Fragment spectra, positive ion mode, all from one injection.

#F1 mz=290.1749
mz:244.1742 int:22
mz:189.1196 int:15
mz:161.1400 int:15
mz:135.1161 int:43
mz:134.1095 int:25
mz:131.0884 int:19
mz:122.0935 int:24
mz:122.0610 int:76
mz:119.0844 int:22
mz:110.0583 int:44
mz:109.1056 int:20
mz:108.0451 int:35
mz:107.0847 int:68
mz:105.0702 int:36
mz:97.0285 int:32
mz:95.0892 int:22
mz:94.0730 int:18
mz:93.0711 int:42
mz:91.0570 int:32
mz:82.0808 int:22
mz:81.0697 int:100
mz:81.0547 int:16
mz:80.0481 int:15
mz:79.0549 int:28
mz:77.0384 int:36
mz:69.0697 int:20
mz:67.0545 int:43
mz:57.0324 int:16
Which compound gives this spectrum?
Tentative composition C17H24NO3+. RT 252 s.
Assigned peaks: m/z 57.0324 C3H5O+; m/z 67.0545 C5H7+; m/z 69.0697 C5H9+; m/z 77.0384 C6H5+; m/z 79.0549 C6H7+; m/z 80.0481 C5H6N+; m/z 81.0697 C6H9+; m/z 93.0711 C7H9+ (C10H15NO3 lost); m/z 97.0285 C5H5O2+ (C12H19NO lost); m/z 105.0702 C8H9+ (C9H15NO3 lost); m/z 107.0847 C8H11+ (C9H13NO3 lost); m/z 108.0451 C6H6NO+ (C11H18O2 lost); m/z 119.0844 C9H11+ (C8H13NO3 lost); m/z 122.0610 C7H8NO+ (C10H16O2 lost); m/z 135.1161 C10H15+ (C7H9NO3 lost)

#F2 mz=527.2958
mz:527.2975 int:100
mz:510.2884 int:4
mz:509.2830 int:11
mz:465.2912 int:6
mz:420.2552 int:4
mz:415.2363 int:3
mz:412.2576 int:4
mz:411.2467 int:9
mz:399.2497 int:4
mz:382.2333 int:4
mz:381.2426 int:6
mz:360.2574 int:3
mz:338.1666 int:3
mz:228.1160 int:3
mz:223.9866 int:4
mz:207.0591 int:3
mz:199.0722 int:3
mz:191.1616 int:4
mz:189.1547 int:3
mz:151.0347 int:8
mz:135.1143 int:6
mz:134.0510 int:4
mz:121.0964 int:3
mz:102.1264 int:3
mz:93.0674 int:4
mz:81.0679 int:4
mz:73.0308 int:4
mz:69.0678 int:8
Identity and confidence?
Losses from the precursor: H2O to 509.2830, C6H10O4 to 381.2426. By mass alone: 102.1264 C6H16N+. RT 254 s.

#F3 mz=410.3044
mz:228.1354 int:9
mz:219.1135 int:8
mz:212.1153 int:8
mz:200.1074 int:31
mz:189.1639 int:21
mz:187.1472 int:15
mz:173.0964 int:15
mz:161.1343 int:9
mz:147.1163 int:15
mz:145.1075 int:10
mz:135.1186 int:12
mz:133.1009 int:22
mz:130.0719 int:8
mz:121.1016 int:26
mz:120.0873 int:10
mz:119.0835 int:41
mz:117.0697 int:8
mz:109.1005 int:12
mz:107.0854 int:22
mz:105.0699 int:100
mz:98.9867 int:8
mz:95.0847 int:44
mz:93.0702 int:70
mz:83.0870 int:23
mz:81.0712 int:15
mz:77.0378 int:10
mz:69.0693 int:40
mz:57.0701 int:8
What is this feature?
Tentative composition C27H40NO2+. RT 258 s.
Assigned peaks: m/z 57.0701 C4H9+; m/z 69.0693 C5H9+; m/z 77.0378 C6H5+; m/z 81.0712 C6H9+; m/z 93.0702 C7H9+; m/z 95.0847 C7H11+; m/z 105.0699 C8H9+; m/z 107.0854 C8H11+; m/z 109.1005 C8H13+; m/z 117.0697 C9H9+; m/z 121.1016 C9H13+; m/z 133.1009 C10H13+; m/z 147.1163 C11H15+; m/z 173.0964 C12H13O+; m/z 187.1472 C14H19+; m/z 189.1639 C14H21+; m/z 200.1074 C13H14NO+

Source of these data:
Species named by the depositors: Marine sponges, algae and tunicates
Preparation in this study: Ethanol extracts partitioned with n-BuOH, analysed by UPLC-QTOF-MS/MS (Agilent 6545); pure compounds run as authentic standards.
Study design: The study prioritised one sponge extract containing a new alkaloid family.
Material: marine sponge n-BuOH extract
Extract: n-BuOH partition of EtOH extract
Method: UPLC-QTOF MS/MS, Agilent 6545
Data set: Marine Specimens Lab
MassIVE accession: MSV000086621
